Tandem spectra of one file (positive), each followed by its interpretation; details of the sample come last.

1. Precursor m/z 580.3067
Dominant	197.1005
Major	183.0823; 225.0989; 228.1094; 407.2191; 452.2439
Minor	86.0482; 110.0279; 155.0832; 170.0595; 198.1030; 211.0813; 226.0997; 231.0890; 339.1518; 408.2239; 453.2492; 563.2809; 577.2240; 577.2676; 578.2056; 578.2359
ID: Losses from the precursor: NH3 to 563.2809. Tentative formulas, best first: C29H46N3O7S+, score 0.11. RT 187 s.

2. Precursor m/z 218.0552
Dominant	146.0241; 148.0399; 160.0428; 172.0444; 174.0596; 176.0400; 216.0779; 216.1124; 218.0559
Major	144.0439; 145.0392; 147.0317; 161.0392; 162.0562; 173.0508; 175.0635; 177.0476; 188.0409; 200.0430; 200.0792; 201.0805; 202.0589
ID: Losses from the precursor: H2O to 200.0430. RT 187 s.

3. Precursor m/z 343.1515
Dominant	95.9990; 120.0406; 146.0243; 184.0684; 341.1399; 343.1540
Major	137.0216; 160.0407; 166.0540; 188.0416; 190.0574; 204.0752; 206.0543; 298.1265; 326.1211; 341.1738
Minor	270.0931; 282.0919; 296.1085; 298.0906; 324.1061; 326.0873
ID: Not annotated. RT 189 s.

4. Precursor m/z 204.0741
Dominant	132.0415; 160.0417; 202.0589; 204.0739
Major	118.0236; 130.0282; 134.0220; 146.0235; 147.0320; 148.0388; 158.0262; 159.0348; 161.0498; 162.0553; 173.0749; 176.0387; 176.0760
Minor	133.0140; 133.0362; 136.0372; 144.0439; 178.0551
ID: Probably not a sample metabolite as such: calcium adduct ion, CaC7H18NOS+. RT 191 s.

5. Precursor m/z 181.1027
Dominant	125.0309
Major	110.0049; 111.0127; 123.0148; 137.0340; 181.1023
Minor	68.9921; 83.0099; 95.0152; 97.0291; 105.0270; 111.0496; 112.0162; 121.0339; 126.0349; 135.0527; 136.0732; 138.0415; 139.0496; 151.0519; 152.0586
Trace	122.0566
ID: Unassigned. RT 196 s.

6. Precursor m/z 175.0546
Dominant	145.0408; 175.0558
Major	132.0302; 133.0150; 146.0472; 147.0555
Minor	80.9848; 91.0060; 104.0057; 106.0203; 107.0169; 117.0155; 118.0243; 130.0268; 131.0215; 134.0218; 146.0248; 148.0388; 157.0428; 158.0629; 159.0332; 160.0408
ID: Losses from the precursor: H2O to 157.0428. RT 197 s.

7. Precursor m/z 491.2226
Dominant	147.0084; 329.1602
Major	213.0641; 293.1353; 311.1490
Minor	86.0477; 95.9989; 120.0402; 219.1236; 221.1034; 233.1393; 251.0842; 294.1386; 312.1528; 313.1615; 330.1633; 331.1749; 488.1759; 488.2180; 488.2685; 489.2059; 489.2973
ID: Tentative formulas, best first: C25H35N2O6S+, score 0.09. RT 198 s.

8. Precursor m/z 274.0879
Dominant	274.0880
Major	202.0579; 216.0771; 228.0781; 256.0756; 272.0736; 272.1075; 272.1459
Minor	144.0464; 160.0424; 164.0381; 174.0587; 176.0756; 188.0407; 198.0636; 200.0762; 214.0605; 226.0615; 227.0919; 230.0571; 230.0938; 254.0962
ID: Best ion formula, uncertain: C18H12NO2+. This scan alone may not settle the call. Some main peaks are unassigned, so the spectrum may be mixed. RT 202 s.

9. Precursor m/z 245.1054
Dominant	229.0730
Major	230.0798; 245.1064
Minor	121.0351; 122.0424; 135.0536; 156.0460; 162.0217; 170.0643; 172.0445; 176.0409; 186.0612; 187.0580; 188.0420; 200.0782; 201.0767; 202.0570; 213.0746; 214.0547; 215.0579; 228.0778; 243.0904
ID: Tentative formulas, best first: C12H13N4O2+, score 0.59. Top candidate: [M+H]+ of C12H12N4O2. Under C12H13N4O2+: assigned ions: 229.0730 C11H9N4O2+, 228.0778 C12H10N3O2+, 215.0579 C10H7N4O2+, 201.0767 C10H9N4O+. RT 205 s.

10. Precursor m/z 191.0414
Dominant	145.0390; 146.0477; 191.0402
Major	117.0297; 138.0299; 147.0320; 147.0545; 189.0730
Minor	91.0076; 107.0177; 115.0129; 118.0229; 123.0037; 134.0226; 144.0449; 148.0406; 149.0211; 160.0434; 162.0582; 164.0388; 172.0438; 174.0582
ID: Probably not a sample metabolite as such: calcium adduct ion, CaC6H15O2S+. RT 226 s.

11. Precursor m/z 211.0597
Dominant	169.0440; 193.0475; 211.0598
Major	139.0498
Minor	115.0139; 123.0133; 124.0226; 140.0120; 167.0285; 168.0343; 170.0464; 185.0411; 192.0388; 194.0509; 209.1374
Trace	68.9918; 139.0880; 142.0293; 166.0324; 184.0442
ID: Losses from the precursor: H2O to 193.0475. Low-mass fragments fit 139.0498 C6H7N2O2+. RT 245 s.

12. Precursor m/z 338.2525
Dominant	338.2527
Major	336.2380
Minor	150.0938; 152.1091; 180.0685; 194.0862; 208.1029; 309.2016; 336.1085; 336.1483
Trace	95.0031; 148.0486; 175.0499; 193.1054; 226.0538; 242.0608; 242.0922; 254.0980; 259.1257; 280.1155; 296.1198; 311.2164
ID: Best ion formula, uncertain: C20H36NOS+. This scan alone may not settle the call. RT 270 s.

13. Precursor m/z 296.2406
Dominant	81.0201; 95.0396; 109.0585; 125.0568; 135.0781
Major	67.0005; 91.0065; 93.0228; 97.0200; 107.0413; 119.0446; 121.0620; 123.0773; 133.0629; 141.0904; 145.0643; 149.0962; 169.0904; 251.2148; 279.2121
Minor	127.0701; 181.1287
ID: Losses from the precursor: NH3 to 279.2121. RT 296 s.

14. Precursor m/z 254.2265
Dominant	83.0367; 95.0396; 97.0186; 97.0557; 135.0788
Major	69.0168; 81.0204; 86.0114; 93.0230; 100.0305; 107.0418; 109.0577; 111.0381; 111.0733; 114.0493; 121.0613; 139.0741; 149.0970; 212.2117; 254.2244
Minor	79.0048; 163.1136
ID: No annotation. RT 329 s.

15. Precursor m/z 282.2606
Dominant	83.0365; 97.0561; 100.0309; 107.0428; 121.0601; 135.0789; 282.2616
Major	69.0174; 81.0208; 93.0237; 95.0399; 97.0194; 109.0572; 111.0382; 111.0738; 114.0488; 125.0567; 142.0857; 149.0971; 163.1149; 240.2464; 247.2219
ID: Losses from the precursor: H2O + NH3 to 247.2219. RT 355 s.

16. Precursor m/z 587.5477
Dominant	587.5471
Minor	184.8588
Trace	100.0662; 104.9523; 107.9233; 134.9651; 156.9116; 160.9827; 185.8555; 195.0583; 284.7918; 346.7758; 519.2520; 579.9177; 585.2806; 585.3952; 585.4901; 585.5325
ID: Likely inorganic or metal-containing ion. This scan alone may not settle the call. RT 415 s.

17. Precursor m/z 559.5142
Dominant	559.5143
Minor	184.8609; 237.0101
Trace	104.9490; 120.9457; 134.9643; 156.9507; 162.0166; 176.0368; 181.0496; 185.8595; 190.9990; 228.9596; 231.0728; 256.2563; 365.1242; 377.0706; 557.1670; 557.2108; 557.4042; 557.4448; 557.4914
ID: Likely inorganic or metal-containing ion. This scan alone may not settle the call. RT 445 s.

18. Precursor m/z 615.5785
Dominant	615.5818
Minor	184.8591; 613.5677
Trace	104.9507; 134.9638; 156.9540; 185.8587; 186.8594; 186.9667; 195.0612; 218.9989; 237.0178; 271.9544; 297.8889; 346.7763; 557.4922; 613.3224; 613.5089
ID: Likely inorganic or metal-containing ion. This scan alone may not settle the call. RT 447 s.

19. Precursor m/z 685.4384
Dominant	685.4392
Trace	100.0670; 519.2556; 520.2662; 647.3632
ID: Best ion formula, uncertain: C42H63NaO4P+. Another ion of the same compound would help confirm this. RT 472 s.

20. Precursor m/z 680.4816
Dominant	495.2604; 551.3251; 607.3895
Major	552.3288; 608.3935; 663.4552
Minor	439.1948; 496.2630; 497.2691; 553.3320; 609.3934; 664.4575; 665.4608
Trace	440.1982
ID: [M+NH4]+ of C42H63O4P; best candidate, uncertain: Tris(2,4-di-tert-butylphenyl)phosphate, CC(C)(C)c1ccc(OP(=O)(Oc2ccc(C(C)(C)C)cc2C(C)(C)C)Oc2ccc(C(C)(C)C)cc2C(C)(C)C)c(C(C)(C)C)c1. Class: Organic phosphoric acids and derivatives. RT 502 s.
Candidates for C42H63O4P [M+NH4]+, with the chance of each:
  0.68 Tris(2,4-di-tert-butylphenyl)phosphate, CC(C)(C)c1ccc(OP(=O)(Oc2ccc(C(C)(C)C)cc2C(C)(C)C)Oc2ccc(C(C)(C)C)cc2C(C)(C)C)c(C(C)(C)C)c1
  0.04 tris(3,5-ditert-butylphenyl) phosphate, CC(C)(C)c1cc(OP(=O)(Oc2cc(C(C)(C)C)cc(C(C)(C)C)c2)Oc2cc(C(C)(C)C)cc(C(C)(C)C)c2)cc(C(C)(C)C)c1
  0.28 none of these
Assigned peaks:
  663.4552 C42H64O4P+ loss of NH3
  607.3895 C38H56O4P+ loss of C4H11N
  551.3251 C34H48O4P+ loss of C8H19N

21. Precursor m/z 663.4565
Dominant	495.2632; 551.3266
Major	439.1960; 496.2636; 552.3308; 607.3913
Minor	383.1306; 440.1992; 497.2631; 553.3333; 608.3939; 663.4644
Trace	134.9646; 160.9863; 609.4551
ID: [M+H]+ of C42H63O4P, probably Tris(2,4-di-tert-butylphenyl)phosphate, CC(C)(C)c1ccc(OP(=O)(Oc2ccc(C(C)(C)C)cc2C(C)(C)C)Oc2ccc(C(C)(C)C)cc2C(C)(C)C)c(C(C)(C)C)c1. Class: Organic phosphoric acids and derivatives. RT 510 s.
Candidates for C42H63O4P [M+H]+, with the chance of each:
  0.83 Tris(2,4-di-tert-butylphenyl)phosphate, CC(C)(C)c1ccc(OP(=O)(Oc2ccc(C(C)(C)C)cc2C(C)(C)C)Oc2ccc(C(C)(C)C)cc2C(C)(C)C)c(C(C)(C)C)c1
  0.17 none of these
Assigned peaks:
  607.3913 C38H56O4P+ loss of C4H8
  551.3266 C34H48O4P+ loss of C8H16
  495.2632 C30H40O4P+ loss of C12H24

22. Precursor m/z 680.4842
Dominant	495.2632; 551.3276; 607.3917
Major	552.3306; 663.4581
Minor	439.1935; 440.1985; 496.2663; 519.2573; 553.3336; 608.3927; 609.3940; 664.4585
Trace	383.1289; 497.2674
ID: [M+NH4]+ of C42H63O4P; best candidate, uncertain: Tris(2,4-di-tert-butylphenyl)phosphate, CC(C)(C)c1ccc(OP(=O)(Oc2ccc(C(C)(C)C)cc2C(C)(C)C)Oc2ccc(C(C)(C)C)cc2C(C)(C)C)c(C(C)(C)C)c1. Class: Organic phosphoric acids and derivatives. RT 535 s.
Candidates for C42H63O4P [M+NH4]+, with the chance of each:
  0.67 Tris(2,4-di-tert-butylphenyl)phosphate, CC(C)(C)c1ccc(OP(=O)(Oc2ccc(C(C)(C)C)cc2C(C)(C)C)Oc2ccc(C(C)(C)C)cc2C(C)(C)C)c(C(C)(C)C)c1
  0.04 tris(3,5-ditert-butylphenyl) phosphate, CC(C)(C)c1cc(OP(=O)(Oc2cc(C(C)(C)C)cc(C(C)(C)C)c2)Oc2cc(C(C)(C)C)cc(C(C)(C)C)c2)cc(C(C)(C)C)c1
  0.29 none of these
Assigned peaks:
  663.4581 C42H64O4P+ loss of NH3
  607.3917 C38H56O4P+ loss of C4H11N
  551.3276 C34H48O4P+ loss of C8H19N
  495.2632 C30H40O4P+ loss of C12H27N

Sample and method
Organism: Paenibacillus peoriae
MS platform: impact HD
Time: day 4
Extract: 50% methanol in water
Material: ground coffee culture extract
Title: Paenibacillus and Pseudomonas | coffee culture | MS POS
